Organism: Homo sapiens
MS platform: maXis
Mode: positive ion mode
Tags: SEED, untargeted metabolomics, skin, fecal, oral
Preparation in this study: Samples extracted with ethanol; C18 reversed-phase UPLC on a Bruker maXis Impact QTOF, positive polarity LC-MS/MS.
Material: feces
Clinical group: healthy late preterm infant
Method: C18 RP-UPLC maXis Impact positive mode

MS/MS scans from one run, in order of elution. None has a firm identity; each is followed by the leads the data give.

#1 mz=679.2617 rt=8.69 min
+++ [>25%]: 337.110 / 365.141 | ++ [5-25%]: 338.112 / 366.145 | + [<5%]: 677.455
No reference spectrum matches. Candidate ion formulas, none certain: C33H43O15+ 0.40.

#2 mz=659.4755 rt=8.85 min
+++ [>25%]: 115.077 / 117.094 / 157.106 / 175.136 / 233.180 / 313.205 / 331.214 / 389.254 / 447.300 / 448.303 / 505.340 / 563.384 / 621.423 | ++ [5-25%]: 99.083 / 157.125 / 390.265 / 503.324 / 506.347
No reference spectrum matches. Formula: undetermined. Fragments with one fitting formula: 115.077 C6H11O2+.

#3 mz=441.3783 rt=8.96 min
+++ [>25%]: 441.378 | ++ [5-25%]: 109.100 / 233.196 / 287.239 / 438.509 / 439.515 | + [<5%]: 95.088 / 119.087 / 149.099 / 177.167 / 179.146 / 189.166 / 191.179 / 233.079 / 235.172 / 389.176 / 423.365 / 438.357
Ion formula C30H49O2+; adduct and structure open. This scan alone may not settle the call.

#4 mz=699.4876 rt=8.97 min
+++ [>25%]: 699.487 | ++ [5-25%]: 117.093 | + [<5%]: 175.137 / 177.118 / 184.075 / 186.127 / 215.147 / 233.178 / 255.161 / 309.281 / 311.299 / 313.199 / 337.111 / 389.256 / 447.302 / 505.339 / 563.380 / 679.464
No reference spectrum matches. Formula: undetermined. Fragments with one fitting formula: 117.093 C6H13O2+.

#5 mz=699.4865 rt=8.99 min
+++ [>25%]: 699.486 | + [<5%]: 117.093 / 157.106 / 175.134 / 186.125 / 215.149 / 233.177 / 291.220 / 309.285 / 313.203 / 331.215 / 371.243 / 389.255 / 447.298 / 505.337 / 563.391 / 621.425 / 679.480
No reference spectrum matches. Formula: undetermined. Neutral losses: HF to 679.480. Fragments with one fitting formula: 117.093 C6H13O2+.

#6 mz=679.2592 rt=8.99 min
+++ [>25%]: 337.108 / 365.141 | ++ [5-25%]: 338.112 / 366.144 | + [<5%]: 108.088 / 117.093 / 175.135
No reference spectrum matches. Candidate ion formulas, none certain: C31H44NaO15+ 0.19; C28H43N2O17+ 0.10.

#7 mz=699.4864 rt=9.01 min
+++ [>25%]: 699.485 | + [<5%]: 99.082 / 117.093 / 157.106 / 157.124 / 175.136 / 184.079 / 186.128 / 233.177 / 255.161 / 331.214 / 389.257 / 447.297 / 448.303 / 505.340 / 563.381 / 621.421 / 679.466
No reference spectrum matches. Formula: undetermined. Fragments with one fitting formula: 117.093 C6H13O2+, 99.082 C6H11O+.

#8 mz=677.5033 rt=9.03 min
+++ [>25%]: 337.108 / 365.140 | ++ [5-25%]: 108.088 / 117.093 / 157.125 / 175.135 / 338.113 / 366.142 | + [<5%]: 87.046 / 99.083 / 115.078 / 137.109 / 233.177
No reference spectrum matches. Formula: undetermined. Fragments with one fitting formula: 157.125 C9H17O2+, 117.093 C6H13O2+.
